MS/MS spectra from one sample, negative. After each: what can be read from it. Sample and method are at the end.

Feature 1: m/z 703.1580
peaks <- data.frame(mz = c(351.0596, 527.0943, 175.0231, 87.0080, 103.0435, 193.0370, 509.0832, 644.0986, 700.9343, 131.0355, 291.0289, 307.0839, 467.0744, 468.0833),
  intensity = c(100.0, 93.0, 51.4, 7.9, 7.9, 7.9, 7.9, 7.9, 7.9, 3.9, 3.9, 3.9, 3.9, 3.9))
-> Small ions: 87.0080 C3H3O3-. Ranked ion formulas (unconfirmed): C24H36N2O20P- (score 0.11, explains 90%). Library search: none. It comes off at 486 s.

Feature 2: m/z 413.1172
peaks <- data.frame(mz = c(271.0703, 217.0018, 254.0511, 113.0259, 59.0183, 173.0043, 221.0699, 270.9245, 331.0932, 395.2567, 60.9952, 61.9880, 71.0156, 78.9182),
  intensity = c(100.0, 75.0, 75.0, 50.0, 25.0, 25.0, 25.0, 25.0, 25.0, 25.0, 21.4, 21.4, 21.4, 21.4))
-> Small ions: 113.0259 C5H5O3-, 71.0156 C3H3O2-. Ranked ion formulas (unconfirmed): C21H21N2O5S- (score 0.18, explains 61%). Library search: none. It comes off at 487 s.

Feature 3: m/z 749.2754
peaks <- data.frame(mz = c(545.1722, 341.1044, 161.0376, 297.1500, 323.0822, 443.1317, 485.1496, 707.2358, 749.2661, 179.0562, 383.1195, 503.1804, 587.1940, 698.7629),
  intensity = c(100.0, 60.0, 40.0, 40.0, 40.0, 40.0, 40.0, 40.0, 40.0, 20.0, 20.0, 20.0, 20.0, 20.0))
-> Neutral losses: C3H6 to 707.2358. Ranked ion formulas (unconfirmed): C33H50O17P- (score 0.56, explains 73%). If right, neutral C33H51O17P, [M-H]-. Under C33H50O17P-: fragments: 707.2358 C30H44O17P-, 587.1940 C26H36O13P-, 485.1496 C18H30O13P-, 323.0822 C15H15O8-, 179.0562 C6H11O6-, 161.0376 C6H10O3P-. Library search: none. It comes off at 489 s.

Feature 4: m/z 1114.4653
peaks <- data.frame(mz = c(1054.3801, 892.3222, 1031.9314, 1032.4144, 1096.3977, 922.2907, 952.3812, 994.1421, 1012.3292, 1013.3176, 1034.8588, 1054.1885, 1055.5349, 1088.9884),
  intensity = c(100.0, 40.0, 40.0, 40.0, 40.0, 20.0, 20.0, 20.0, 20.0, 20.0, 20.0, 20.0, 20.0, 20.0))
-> No formula scored well. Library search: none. It comes off at 493 s.

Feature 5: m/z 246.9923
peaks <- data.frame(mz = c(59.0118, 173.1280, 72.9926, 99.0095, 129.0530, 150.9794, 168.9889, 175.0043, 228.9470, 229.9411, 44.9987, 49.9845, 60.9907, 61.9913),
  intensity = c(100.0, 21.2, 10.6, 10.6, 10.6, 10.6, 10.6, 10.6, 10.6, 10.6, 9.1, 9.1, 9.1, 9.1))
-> Small ions: 72.9926 C2HO3-. No formula scored well. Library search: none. It comes off at 493 s.

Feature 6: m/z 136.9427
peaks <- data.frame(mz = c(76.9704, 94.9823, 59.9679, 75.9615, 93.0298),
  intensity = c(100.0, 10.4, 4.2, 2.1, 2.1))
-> Reads as inorganic or metal-containing ion. It comes off at 498 s.

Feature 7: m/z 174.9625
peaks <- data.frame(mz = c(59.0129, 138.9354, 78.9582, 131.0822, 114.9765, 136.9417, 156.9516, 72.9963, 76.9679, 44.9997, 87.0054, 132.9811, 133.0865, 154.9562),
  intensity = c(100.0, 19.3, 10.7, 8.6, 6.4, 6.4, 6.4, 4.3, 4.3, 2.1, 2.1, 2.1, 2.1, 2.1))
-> Ranked ion formulas (unconfirmed): C4H3N2O2S2- (score 0.09, explains 27%). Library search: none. It comes off at 498 s.

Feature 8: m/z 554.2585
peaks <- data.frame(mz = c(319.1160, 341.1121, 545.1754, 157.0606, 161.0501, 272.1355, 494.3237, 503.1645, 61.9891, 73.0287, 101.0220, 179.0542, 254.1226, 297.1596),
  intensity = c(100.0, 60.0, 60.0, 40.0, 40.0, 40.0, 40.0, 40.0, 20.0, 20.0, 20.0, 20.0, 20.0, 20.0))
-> Small ions: 73.0287 C3H5O2-. No formula scored well. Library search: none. It comes off at 500 s.

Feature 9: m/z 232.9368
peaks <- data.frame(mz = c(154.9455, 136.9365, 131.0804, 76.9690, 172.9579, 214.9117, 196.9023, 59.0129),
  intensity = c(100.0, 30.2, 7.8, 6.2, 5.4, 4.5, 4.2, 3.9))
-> Reads as inorganic or metal-containing ion. It comes off at 501 s.

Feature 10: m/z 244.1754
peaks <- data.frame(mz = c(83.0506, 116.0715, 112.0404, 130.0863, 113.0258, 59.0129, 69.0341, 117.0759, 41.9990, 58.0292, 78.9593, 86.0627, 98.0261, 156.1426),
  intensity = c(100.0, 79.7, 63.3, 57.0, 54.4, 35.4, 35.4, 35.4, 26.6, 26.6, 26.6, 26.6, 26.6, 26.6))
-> Small ions: 86.0627 C4H8NO-, 58.0292 C2H4NO-. No formula scored well. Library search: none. It comes off at 504 s.

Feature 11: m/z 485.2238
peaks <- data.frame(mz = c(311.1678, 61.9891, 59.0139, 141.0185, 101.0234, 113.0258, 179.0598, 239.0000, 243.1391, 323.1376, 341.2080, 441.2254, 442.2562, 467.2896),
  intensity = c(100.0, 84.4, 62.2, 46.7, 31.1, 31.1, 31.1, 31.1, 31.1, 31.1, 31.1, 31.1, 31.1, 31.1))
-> Small ions: 113.0258 C5H5O3-, 59.0139 C2H3O2-. No formula scored well. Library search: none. It comes off at 504 s.

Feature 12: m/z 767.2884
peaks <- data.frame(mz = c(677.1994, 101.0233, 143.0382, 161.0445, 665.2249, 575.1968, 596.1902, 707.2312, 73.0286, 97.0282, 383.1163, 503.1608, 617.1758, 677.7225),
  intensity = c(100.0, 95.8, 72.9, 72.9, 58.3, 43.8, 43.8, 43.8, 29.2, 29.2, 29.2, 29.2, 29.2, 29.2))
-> Small ions: 73.0286 C3H5O2-. No formula scored well. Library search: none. It comes off at 509 s.

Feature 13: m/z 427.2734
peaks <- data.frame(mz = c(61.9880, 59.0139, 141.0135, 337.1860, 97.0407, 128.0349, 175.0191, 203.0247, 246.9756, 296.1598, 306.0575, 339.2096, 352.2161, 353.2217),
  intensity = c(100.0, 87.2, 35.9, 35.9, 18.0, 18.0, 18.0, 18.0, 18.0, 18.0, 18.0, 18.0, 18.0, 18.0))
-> Small ions: 59.0139 C2H3O2-. No formula scored well. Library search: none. It comes off at 512 s.

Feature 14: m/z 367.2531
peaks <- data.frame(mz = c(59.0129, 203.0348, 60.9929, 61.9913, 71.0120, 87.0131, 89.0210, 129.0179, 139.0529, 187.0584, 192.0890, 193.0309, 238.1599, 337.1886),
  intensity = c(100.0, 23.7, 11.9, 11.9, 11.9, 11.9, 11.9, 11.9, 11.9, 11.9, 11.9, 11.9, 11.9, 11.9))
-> Small ions: 59.0129 C2H3O2-. No formula scored well. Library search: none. It comes off at 514 s.

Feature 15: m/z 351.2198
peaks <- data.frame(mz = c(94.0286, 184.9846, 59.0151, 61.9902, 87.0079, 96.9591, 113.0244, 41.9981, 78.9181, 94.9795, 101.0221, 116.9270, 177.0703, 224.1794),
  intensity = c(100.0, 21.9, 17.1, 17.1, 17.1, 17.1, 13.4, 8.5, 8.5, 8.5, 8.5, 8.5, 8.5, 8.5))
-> Small ions: 87.0079 C3H3O3-, 59.0151 C2H3O2-. No formula scored well. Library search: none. The spectrum may be mixed. It comes off at 516 s.

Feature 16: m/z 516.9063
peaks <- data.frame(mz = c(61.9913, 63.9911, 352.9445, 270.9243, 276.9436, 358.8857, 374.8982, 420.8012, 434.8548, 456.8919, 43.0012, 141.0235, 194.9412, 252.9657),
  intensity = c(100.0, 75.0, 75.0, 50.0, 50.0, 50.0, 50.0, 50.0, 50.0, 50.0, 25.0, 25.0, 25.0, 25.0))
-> Neutral losses: C2H4O2 to 456.8919. No formula scored well. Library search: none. It comes off at 574 s.

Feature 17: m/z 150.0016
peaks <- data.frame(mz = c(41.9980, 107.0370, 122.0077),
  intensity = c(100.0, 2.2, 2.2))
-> Ranked ion formulas (unconfirmed): C7H4NOS- (score 0.85, explains 51%). If right, neutral C7H5NOS, [M-H]-. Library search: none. It comes off at 576 s.

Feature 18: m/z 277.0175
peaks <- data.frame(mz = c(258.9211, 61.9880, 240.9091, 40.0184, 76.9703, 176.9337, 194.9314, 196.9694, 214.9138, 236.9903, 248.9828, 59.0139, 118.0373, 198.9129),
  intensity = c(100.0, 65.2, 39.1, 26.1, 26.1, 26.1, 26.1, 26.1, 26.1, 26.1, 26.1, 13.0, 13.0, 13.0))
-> Small ions: 59.0139 C2H3O2-, 40.0184 C2H2N-. No formula scored well. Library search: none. It comes off at 578 s.

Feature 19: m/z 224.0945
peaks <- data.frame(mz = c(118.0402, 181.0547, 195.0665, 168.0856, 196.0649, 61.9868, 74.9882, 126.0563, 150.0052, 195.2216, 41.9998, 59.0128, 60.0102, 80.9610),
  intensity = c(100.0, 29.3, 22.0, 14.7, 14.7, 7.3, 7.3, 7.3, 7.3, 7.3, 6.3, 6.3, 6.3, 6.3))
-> Neutral losses: C2H4 to 196.0649. Small ions: 59.0128 C2H3O2-. No formula scored well. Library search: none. It comes off at 581 s.

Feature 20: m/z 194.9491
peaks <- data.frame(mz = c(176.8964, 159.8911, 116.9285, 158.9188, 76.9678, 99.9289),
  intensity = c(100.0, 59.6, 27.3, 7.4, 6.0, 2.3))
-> Reads as inorganic or metal-containing ion. It comes off at 583 s.

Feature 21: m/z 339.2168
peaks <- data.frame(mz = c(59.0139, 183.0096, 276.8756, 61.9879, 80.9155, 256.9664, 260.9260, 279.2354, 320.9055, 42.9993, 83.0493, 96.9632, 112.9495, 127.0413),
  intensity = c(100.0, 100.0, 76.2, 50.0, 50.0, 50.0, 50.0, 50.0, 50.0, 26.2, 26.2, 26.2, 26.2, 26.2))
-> Small ions: 59.0139 C2H3O2-. No formula scored well. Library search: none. It comes off at 586 s.

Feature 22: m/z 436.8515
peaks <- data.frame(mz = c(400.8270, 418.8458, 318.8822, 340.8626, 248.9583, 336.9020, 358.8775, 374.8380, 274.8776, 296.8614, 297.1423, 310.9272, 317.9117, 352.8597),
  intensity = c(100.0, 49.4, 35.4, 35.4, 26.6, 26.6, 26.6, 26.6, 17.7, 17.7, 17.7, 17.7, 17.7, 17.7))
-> Neutral losses: H2O to 418.8458. No formula scored well. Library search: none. It comes off at 587 s.

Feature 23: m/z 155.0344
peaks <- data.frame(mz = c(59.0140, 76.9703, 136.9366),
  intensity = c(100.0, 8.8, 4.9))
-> Ion C7H7O4-, likely [M-H]- of C7H8O4; structure open. It comes off at 588 s.
Fragment ions: 59.0140 C2H3O2- (C5H4O2 lost)
Candidates for C7H8O4 [M-H]-, with the chance of each: 5-(Acetyloxymethyl)-5H-furan-2-one, CC(=O)OCC1C=CC(=O)O1: 7%; [(2R)-4-methyl-5-oxo-2H-furan-2-yl] acetate, CC(=O)OC1C=C(C)C(=O)O1: 6%; [(2R)-3-methyl-5-oxo-2H-furan-2-yl] acetate, CC(=O)OC1OC(=O)C=C1C: 3%; none of these: 84%

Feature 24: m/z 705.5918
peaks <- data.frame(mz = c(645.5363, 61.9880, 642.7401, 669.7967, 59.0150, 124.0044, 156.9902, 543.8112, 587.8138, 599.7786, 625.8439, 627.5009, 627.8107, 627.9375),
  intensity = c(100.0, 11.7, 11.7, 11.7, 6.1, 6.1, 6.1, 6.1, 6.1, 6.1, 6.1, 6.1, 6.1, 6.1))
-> Small ions: 59.0150 C2H3O2-. Ranked ion formulas (unconfirmed): C39H82N2O6P- (score 0.09, explains 39%). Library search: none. It comes off at 588 s.

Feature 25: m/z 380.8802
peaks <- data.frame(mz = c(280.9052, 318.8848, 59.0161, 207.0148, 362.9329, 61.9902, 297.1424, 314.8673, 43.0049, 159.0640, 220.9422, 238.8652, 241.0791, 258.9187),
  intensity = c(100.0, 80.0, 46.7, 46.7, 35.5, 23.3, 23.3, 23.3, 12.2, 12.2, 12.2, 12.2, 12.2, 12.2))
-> No formula scored well. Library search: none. It comes off at 589 s.

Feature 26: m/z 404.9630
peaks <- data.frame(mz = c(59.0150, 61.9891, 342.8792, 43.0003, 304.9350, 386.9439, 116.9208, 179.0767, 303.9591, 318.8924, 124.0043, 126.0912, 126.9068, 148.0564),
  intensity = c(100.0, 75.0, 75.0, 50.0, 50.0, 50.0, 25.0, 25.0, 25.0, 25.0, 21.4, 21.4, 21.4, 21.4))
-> Small ions: 59.0150 C2H3O2-. No formula scored well. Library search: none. The spectrum may be mixed. It comes off at 598 s.

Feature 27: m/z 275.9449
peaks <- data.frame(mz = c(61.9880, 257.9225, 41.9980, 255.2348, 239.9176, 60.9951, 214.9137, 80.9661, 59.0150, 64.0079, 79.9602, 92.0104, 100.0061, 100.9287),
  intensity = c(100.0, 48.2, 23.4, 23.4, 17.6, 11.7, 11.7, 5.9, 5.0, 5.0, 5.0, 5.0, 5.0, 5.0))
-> Small ions: 59.0150 C2H3O2-. No formula scored well. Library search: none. It comes off at 598 s.

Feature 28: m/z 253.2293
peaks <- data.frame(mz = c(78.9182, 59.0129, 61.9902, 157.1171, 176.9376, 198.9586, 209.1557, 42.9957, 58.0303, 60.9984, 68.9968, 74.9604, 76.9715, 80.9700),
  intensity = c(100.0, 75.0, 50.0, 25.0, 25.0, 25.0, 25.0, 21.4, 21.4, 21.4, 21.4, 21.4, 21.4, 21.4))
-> Small ions: 58.0303 C2H4NO-. No formula scored well. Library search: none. It comes off at 600 s.

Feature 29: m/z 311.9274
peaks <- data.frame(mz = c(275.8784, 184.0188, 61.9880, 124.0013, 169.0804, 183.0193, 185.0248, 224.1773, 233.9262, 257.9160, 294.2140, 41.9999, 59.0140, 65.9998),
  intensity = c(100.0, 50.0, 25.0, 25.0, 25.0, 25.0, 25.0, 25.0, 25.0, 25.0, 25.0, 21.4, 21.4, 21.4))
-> Small ions: 59.0140 C2H3O2-. No formula scored well. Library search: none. The spectrum may be mixed. It comes off at 600 s.

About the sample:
Source: Haliotis discus hannai
Acquired on: ABI Sciex 5600 TripleTOF
Method: negative ion mode, HILIC
Material: hepatopancreas
Treatment: 31 °C acute heat for 3 hours
Acclimation: 30 °C for 62 days
Sample metadata: chromatography: HILIC; Acquity UPLC BEH Amide (100 x 2.1mm, 1.7µm); heat exposure: group H exposure to 31°C for 3hours
Data set: Metabolomics Adaptation of Juvenile Pacific Abalone Haliotis discus hannai to Heat Stress
